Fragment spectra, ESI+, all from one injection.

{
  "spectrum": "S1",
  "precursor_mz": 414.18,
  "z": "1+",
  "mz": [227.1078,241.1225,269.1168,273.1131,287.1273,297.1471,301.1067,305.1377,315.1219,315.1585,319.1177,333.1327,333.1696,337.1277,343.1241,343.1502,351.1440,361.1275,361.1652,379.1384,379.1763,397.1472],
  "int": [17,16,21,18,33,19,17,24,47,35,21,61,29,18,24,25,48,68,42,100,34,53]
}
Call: Likely metal adduct ion. RT 4.7 min.

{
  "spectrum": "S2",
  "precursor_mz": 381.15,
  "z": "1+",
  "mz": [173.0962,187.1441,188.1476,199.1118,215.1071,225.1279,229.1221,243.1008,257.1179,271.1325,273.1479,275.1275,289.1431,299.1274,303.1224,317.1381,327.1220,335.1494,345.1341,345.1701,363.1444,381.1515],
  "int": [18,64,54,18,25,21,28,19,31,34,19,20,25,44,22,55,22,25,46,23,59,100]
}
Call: Reads as calcium adduct ion (CaC14H31NO6S+). RT 4.7 min.

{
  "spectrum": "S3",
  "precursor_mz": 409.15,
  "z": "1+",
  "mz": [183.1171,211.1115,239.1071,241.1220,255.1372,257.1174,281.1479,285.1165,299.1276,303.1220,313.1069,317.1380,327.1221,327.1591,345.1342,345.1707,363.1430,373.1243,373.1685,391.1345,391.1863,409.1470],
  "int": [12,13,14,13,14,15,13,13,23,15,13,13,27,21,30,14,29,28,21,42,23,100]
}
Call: No formula scored well. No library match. RT 4.7 min.

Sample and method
Source given for the study: environmental samples
MS platform: Q Exactive
Run details: setting: coral reef; material: coral reef seawater dissolved organic matter; extract: PPL solid phase extraction
Data set: Coral Reef DOM - HRAMP
Keywords: Coral reef, DOM, Dissolved Organic Matter, Environmental Metabolomics
